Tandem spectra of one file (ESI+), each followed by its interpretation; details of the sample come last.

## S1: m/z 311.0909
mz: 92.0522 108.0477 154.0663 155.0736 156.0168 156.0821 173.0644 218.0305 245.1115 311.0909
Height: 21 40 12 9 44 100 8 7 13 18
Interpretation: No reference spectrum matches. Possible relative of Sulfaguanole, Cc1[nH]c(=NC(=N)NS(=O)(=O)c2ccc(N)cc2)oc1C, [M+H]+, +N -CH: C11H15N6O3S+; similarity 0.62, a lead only. No confident formula. RT 231 s.

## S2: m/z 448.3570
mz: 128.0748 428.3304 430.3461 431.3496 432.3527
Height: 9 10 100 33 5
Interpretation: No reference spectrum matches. Candidate ion formulas, none certain: C24H51NO4P+ (score 0.16, explains 80%). Losses from the precursor: H2O to 430.3461. RT 239 s.

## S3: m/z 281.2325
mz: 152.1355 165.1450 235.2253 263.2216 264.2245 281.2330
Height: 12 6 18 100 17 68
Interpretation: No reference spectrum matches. Candidate ion formulas, none certain: C15H29N4O+ (score 0.13, explains 28%). Losses from the precursor: H2O to 263.2216, CH2O2 to 235.2253. RT 247 s.

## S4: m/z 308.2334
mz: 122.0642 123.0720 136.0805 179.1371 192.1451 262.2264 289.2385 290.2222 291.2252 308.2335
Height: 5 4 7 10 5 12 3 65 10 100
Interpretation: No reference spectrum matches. Candidate ion formulas, none certain: C17H30N3O2+ (score 0.55, explains 33%). If right, neutral C17H29N3O2, [M+H]+. Assuming C17H30N3O2+: main product ions: 290.2222 C17H28N3O+, 262.2264 C16H28N3+. Losses from the precursor: H2O to 290.2222, CH2O2 to 262.2264. RT 252 s.

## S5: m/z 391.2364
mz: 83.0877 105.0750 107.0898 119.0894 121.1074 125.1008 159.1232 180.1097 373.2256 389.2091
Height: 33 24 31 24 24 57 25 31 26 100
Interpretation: Ion formula probably C19H35O8+. This scan alone may not settle the call. RT 266 s.

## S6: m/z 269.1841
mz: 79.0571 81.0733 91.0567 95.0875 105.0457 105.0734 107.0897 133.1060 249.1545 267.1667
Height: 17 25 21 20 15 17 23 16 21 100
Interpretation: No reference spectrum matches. No confident formula. RT 267 s.

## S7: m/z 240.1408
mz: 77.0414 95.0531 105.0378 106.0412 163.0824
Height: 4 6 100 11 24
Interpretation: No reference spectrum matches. Candidate ion formulas, none certain: C13H22NOS+ (score 0.14, explains 57%). RT 276 s.

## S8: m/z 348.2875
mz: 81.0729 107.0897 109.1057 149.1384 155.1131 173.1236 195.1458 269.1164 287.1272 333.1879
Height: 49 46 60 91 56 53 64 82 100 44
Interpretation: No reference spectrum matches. No confident formula. RT 281 s.

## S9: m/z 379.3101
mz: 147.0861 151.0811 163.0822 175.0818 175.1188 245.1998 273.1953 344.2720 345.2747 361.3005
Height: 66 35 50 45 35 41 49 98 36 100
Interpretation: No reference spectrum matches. No confident formula. Losses from the precursor: H2O to 361.3005, H2O + NH3 to 344.2720. RT 290 s.

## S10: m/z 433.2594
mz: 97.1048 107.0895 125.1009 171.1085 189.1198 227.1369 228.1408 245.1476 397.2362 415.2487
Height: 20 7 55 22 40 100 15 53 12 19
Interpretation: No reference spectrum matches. No confident formula. Losses from the precursor: H2O to 415.2487, 2 H2O to 397.2362. RT 290 s.

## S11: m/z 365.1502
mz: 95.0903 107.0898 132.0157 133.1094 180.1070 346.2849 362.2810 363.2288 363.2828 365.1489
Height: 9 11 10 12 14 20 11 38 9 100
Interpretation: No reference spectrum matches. No confident formula. RT 295 s.

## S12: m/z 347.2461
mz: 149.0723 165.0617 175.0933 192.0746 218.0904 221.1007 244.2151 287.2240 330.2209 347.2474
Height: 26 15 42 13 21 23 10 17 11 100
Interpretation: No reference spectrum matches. No confident formula. Losses from the precursor: NH3 to 330.2209, C2H4O2 to 287.2240. RT 315 s.

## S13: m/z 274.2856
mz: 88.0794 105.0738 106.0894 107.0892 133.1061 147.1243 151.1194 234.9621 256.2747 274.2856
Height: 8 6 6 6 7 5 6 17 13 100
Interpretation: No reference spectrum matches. No confident formula. Losses from the precursor: H2O to 256.2747. RT 315 s.

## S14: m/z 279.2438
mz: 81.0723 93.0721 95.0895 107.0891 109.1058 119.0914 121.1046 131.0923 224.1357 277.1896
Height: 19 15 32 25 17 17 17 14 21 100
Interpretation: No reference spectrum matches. No confident formula. RT 325 s.

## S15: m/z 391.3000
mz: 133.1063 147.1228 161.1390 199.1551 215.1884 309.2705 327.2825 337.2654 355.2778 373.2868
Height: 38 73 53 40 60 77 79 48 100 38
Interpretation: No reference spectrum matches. No confident formula. Losses from the precursor: H2O to 373.2868, 2 H2O to 355.2778, 3 H2O to 337.2654, CH2O2 + H2O to 327.2825. RT 327 s.

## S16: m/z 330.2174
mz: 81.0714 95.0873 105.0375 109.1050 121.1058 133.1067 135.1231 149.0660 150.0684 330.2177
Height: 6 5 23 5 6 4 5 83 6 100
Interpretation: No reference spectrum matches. No confident formula. Low-mass fragments fit 95.0873 C7H11+, 81.0714 C6H9+. RT 333 s.

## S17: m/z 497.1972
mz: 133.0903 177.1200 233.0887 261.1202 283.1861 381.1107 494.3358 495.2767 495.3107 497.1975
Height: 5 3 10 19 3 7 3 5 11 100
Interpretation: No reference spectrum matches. No confident formula. RT 335 s.

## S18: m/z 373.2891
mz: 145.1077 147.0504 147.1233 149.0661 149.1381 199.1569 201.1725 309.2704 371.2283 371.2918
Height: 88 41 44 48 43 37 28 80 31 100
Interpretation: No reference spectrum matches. No confident formula. Losses from the precursor: CH2O2 + H2O to 309.2704. RT 336 s.

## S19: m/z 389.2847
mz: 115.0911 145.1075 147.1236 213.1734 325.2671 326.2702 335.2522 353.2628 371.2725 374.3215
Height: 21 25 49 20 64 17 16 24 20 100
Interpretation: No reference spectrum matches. No confident formula. Losses from the precursor: H2O to 371.2725, 2 H2O to 353.2628, 3 H2O to 335.2522, CH2O2 + H2O to 325.2671. Low-mass fragments fit 147.1236 C5H15N4O+. RT 343 s.

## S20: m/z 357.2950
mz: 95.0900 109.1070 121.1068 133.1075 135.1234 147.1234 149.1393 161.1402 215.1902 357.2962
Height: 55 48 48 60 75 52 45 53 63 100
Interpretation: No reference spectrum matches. No confident formula. Low-mass fragments fit 161.1402 C6H17N4O+, 149.1393 C5H17N4O+, 147.1234 C5H15N4O+. RT 356 s.

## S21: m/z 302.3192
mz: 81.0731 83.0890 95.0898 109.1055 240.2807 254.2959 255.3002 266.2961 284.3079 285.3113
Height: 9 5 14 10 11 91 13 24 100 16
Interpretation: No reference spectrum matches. No confident formula. Losses from the precursor: H2O to 284.3079, 2 H2O to 266.2961. RT 378 s.

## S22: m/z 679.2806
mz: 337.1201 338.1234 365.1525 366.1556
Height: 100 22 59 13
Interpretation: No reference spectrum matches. Candidate ion formulas, none certain: C30H47O17+ (score 0.30, explains 94%). RT 392 s.

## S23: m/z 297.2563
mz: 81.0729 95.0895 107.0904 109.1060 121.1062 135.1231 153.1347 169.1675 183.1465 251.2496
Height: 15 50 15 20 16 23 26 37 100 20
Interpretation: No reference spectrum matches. No confident formula. Losses from the precursor: CH2O2 to 251.2496. RT 424 s.

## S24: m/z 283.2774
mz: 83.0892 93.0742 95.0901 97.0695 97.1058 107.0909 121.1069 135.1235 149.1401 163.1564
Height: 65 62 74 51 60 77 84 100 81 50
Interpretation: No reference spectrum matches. No confident formula. RT 426 s.

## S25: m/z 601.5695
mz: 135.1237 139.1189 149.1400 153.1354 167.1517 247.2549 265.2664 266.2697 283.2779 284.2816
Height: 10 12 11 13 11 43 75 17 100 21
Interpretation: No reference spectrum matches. No confident formula. Low-mass fragments fit 149.1400 C5H17N4O+. RT 429 s.

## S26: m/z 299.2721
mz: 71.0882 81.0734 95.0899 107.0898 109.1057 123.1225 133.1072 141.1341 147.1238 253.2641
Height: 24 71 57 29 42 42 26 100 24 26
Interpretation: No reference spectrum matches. No confident formula. RT 438 s.

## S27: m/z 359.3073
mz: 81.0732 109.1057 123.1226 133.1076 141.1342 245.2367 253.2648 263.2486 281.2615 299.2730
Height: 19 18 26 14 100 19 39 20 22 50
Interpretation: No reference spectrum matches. No confident formula. Losses from the precursor: C6H6 to 281.2615. RT 442 s.

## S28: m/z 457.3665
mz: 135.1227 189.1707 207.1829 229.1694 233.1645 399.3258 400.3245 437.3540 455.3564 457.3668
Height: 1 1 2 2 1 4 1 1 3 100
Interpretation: Composition C30H49O3+; not identified further. RT 457 s.

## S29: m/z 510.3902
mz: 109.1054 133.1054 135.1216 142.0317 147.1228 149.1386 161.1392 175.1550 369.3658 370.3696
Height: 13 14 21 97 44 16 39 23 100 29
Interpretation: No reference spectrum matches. No confident formula. Low-mass fragments fit 161.1392 C6H17N4O+, 149.1386 C5H17N4O+. RT 460 s.

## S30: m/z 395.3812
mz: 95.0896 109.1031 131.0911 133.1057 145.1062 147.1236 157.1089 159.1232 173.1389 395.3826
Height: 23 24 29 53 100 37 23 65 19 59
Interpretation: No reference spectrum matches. No confident formula. Low-mass fragments fit 147.1236 C5H15N4O+, 109.1031 C8H13+. RT 467 s.

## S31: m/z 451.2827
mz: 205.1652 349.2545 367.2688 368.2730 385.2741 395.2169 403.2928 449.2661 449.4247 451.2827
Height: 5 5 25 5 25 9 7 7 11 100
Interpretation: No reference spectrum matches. No confident formula. Losses from the precursor: C4H8 to 395.2169. RT 468 s.

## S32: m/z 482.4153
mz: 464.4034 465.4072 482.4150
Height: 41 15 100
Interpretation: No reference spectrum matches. Candidate ion formulas, none certain: C29H57NO2P+ (score 0.79, explains 52%); C31H52N3O+ (score 0.17, explains 48%). If right, neutral C29H56NO2P, [M+H]+. Losses from the precursor: H2O to 464.4034. RT 490 s.

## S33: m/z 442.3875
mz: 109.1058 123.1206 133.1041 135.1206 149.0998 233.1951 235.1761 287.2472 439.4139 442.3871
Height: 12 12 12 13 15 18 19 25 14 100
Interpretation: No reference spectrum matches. No confident formula. RT 534 s.

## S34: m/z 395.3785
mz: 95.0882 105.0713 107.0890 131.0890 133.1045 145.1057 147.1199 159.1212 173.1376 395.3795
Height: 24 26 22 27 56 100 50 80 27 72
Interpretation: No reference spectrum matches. No confident formula. RT 554 s.

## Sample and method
Organism or sample type: Homo sapiens
Mass spectrometer: impact
Extract: methanol-water (1:1)
Method: C18 reverse phase, positive ESI, Bruker Maxis Impact
Material: feces
Clinical group: type 1 diabetes
Study: SEED Grants - - Fecal
Tags: GNPS, SEED Grants, Metabolomics, Fecal
Accession: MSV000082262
